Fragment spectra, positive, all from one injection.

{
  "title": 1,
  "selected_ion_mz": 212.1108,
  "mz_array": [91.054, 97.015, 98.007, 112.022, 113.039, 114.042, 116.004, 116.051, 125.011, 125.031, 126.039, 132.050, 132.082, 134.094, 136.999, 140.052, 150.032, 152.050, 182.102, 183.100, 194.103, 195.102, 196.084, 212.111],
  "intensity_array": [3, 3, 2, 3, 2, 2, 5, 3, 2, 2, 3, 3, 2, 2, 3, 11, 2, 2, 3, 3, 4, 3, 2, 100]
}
Fragments with one fitting formula: 91.054 C7H7+. Possible markers: 91.054 (benzyl or tropylium). RT = 62 s

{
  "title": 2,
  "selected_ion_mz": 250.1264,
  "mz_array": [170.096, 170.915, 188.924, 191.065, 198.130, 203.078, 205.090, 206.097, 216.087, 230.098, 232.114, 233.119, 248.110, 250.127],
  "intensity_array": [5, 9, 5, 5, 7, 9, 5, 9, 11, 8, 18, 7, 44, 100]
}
Formula candidates: C14H20NOS+ (44% of fragment height). Top candidate: [M+H]+ of C14H19NOS. Under C14H20NOS+: peaks explained: 232.114 C14H18NS+, 170.096 C12H12N+. Losses from the precursor: H2O to 232.114. RT = 64 s

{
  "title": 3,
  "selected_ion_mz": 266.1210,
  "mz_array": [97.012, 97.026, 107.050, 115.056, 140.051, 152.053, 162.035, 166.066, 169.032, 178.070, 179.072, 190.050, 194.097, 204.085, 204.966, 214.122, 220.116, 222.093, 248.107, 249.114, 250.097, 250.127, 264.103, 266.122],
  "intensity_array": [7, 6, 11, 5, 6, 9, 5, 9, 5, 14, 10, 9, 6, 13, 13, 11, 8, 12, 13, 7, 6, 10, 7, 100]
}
Best ion formula, uncertain: C14H20NO2S+. A better scan would help confirm this. RT = 64 s

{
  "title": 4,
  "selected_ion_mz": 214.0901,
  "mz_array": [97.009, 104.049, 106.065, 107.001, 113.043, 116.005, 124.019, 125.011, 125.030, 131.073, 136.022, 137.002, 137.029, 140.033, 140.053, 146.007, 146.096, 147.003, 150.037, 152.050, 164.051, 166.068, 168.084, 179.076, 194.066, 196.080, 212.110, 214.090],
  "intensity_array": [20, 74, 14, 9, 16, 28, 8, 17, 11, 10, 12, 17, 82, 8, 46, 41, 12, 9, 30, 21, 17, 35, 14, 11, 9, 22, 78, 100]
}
Losses from the precursor: H2O to 196.080, CH2O2 to 168.084. Fragments with one fitting formula: 106.065 C7H8N+. RT = 66 s

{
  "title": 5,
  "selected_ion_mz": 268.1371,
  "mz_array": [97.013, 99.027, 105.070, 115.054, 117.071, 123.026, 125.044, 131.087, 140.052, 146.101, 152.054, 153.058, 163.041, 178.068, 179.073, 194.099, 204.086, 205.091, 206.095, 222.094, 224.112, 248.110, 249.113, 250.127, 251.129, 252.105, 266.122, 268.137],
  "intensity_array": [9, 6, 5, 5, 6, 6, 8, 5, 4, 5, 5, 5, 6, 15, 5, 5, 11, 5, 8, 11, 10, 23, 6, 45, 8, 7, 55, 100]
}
Likely formula C14H21NO2S ([M+H]+, ion C14H22NO2S+). RT = 69 s

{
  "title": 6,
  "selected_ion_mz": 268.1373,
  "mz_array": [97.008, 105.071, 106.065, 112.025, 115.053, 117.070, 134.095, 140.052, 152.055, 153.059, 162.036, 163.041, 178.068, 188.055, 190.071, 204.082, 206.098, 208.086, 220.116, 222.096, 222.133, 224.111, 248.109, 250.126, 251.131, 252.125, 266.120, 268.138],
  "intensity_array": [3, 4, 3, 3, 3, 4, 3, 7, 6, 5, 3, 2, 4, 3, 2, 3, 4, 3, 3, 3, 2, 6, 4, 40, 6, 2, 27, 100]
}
Likely formula C14H21NO2S ([M+H]+, ion C14H22NO2S+). Class: Azoles. Confidence 0.89. RT = 70 s.
Peak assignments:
m/z 105.071 C8H9+ loss of C6H13NO2S
m/z 106.065 C7H8N+ loss of C7H14O2S
m/z 117.070 C9H9+ loss of C5H13NO2S
m/z 134.095 C9H12N+ loss of C5H10O2S
m/z 220.116 C13H18NS+ loss of CH4O2
m/z 222.096 C12H16NOS+ loss of C2H6O
m/z 250.126 C14H20NOS+ loss of H2O
m/z 268.138 C14H22NO2S+ precursor

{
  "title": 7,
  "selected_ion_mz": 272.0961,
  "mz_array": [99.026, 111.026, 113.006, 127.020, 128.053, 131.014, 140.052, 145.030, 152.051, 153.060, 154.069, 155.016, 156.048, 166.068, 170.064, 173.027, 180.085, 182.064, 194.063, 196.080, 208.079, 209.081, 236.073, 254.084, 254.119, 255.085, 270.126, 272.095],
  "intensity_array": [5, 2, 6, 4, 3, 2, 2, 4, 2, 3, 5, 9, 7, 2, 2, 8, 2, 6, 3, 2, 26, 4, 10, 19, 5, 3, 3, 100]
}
Likely formula C12H17NO4S ([M+H]+, ion C12H18NO4S+). Confidence 0.76. RT = 75 s.
Peak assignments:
m/z 99.026 C5H7S+ loss of C7H11NO4
m/z 111.026 C6H7S+ loss of C6H11NO4
m/z 113.006 C5H5OS+ loss of C7H13NO3
m/z 127.020 C6H7OS+ loss of C6H11NO3
m/z 128.053 C6H10NS+ loss of C6H8O4
m/z 155.016 C7H7O2S+ loss of C5H11NO2
m/z 156.048 C7H10NOS+ loss of C5H8O3
m/z 170.064 C8H12NOS+ loss of C4H6O3
m/z 173.027 C7H9O3S+ loss of C5H9NO
m/z 182.064 C9H12NOS+ loss of C3H6O3
m/z 194.063 C10H12NOS+ loss of C2H6O3
m/z 196.080 C10H14NOS+ loss of C2H4O3
m/z 236.073 C12H14NO2S+ loss of 2 H2O
m/z 254.084 C12H16NO3S+ loss of H2O
m/z 272.095 C12H18NO4S+ precursor

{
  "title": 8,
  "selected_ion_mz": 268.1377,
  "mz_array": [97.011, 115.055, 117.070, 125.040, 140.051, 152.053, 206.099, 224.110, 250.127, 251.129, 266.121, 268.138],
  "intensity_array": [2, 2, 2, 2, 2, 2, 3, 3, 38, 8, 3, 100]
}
Likely formula C14H21NO2S ([M+H]+, ion C14H22NO2S+). Class: Azoles. Confidence 0.90. RT = 80 s.
Peak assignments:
m/z 97.011 C5H5S+ loss of C9H17NO2
m/z 115.055 C9H7+ loss of C5H15NO2S
m/z 117.070 C9H9+ loss of C5H13NO2S
m/z 206.099 C12H16NS+ loss of C2H6O2
m/z 250.127 C14H20NOS+ loss of H2O
m/z 268.138 C14H22NO2S+ precursor

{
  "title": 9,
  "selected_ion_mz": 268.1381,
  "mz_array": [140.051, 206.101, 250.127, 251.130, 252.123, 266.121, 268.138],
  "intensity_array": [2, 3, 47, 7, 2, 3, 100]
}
Likely formula C14H21NO2S ([M+H]+, ion C14H22NO2S+). Class: Azoles. Confidence 0.90. RT = 82 s.
Peak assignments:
m/z 206.101 C12H16NS+ loss of C2H6O2
m/z 250.127 C14H20NOS+ loss of H2O
m/z 268.138 C14H22NO2S+ precursor

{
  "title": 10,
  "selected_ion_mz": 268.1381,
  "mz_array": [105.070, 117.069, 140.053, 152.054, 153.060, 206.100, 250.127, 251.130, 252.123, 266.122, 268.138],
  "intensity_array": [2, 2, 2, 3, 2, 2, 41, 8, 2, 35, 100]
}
Likely formula C14H21NO2S ([M+H]+, ion C14H22NO2S+). RT = 89 s

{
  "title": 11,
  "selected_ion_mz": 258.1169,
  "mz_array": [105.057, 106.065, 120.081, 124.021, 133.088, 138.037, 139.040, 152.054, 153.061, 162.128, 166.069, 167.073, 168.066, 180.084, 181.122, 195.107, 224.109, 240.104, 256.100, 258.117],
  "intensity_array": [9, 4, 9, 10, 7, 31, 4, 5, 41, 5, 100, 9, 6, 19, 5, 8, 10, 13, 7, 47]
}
Formula candidates: C12H20NO3S+ (94% of fragment height). Top candidate: [M+H]+ of C12H19NO3S. Under C12H20NO3S+: peaks explained: 240.104 C12H18NO2S+, 181.122 C11H17O2+, 168.066 C8H10NO3+, 162.128 C11H16N+, 124.021 C6H6NS+, 120.081 C8H10N+, 106.065 C7H8N+. RT = 89 s

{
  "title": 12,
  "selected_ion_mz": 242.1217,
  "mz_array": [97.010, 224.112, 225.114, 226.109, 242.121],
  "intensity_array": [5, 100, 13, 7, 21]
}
Likely formula C12H19NO2S ([M+H]+, ion C12H20NO2S+). Confidence 0.84. RT = 89 s.
Peak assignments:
m/z 97.010 C5H5S+ loss of C7H15NO2
m/z 242.121 C12H20NO2S+ precursor

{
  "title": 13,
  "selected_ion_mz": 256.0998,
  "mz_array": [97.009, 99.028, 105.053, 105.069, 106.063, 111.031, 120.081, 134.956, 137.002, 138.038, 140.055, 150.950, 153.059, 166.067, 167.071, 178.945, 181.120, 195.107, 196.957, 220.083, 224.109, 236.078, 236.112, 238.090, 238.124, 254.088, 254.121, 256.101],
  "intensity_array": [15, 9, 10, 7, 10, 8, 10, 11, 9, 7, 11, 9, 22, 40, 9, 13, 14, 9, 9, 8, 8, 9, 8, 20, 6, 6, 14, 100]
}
Formula candidates: C12H18NO3S+ (44% of fragment height). Fragments with one fitting formula: 120.081 C8H10N+. Possible markers: 120.081 (phenylalanine immonium). RT = 112 s

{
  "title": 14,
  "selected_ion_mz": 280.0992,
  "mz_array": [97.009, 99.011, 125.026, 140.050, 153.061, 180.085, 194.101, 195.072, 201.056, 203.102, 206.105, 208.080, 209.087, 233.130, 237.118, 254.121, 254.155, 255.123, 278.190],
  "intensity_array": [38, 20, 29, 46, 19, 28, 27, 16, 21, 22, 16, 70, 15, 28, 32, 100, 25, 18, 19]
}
Best ion formula, uncertain: C17H14NO3+. A better scan would help confirm this. Some main peaks are unassigned, so the spectrum may be mixed. RT = 120 s

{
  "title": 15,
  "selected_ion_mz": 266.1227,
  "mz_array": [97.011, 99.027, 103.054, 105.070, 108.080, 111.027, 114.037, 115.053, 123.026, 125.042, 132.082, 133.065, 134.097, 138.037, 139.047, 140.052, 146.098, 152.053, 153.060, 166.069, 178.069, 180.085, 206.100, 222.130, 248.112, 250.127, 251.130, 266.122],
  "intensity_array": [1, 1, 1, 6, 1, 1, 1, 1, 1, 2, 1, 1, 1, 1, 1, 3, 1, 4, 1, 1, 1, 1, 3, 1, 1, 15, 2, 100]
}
Formula candidates: C10H20NO7+ (34% of fragment height); C14H20NO2S+ (88% of fragment height). Under C10H20NO7+: assigned ions: 248.112 C10H18NO6+, 134.097 C9H12N+, 133.065 C9H9O+, 115.053 C9H7+, 105.070 C8H9+, 103.054 C8H7+. RT = 121 s

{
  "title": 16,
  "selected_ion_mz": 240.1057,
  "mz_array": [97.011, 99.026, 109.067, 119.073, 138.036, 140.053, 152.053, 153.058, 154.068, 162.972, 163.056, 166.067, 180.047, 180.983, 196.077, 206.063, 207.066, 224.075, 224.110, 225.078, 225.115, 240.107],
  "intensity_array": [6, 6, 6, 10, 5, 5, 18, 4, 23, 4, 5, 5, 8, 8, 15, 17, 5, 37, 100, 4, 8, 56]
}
Formula candidates: C12H18NO2S+ (66% of fragment height). Top candidate: [M+H]+ of C12H17NO2S. Under C12H18NO2S+: peaks explained: 224.075 C11H14NO2S+, 206.063 C11H12NOS+, 180.047 C9H10NOS+, 99.026 C5H7S+, 97.011 C5H5S+. RT = 121 s

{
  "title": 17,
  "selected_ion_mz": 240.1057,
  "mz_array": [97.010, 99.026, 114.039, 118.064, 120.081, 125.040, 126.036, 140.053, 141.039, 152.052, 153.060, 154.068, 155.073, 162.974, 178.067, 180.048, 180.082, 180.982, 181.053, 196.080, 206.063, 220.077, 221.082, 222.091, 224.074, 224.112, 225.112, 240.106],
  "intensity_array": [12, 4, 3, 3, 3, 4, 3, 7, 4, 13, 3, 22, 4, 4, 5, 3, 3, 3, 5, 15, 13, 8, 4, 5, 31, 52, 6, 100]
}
Likely formula C12H17NO2S ([M+H]+, ion C12H18NO2S+). A better scan would help confirm this. Confidence 0.77. RT = 122 s.
Peak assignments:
m/z 97.010 C5H5S+ loss of C7H13NO2
m/z 99.026 C5H7S+ loss of C7H11NO2
m/z 118.064 C8H8N+ loss of C4H10O2S
m/z 120.081 C8H10N+ loss of C4H8O2S
m/z 126.036 C6H8NS+ loss of C6H10O2
m/z 180.048 C9H10NOS+ loss of C3H8O
m/z 196.080 C10H14NOS+ loss of C2H4O
m/z 206.063 C11H12NOS+ loss of CH6O
m/z 224.074 C11H14NO2S+ loss of CH4
m/z 240.106 C12H18NO2S+ precursor

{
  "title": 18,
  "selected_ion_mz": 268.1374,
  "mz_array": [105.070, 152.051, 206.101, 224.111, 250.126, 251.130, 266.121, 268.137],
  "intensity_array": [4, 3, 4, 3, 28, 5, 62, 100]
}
Likely formula C14H21NO2S ([M+H]+, ion C14H22NO2S+). RT = 127 s

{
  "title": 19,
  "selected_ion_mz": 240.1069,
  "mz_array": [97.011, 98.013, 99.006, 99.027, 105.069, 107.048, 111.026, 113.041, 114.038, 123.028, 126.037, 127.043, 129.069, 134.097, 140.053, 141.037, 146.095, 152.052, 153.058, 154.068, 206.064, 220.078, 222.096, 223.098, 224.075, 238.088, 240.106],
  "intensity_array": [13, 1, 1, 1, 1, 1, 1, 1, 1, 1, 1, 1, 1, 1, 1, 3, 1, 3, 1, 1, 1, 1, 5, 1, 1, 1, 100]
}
Likely formula C12H17NO2S ([M+H]+, ion C12H18NO2S+). Confidence 0.79. RT = 146 s.
Peak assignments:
m/z 97.011 C5H5S+ loss of C7H13NO2
m/z 99.027 C5H7S+ loss of C7H11NO2
m/z 105.069 C8H9+ loss of C4H9NO2S
m/z 107.048 C7H7O+ loss of C5H11NOS
m/z 111.026 C6H7S+ loss of C6H11NO2
m/z 113.041 C6H9S+ loss of C6H9NO2
m/z 114.038 C5H8NS+ loss of C7H10O2
m/z 126.037 C6H8NS+ loss of C6H10O2
m/z 129.069 C10H9+ loss of C2H9NO2S
m/z 134.097 C9H12N+ loss of C3H6O2S
m/z 141.037 C7H9OS+ loss of C5H9NO
m/z 206.064 C11H12NOS+ loss of CH6O
m/z 222.096 C12H16NOS+ loss of H2O
m/z 224.075 C11H14NO2S+ loss of CH4
m/z 240.106 C12H18NO2S+ precursor

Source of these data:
Sample origin: Cyanobacteria
MS platform: maXis
Project: Cyanobacteria Plate 32 33 34
Tags: cyanobacterial extracts
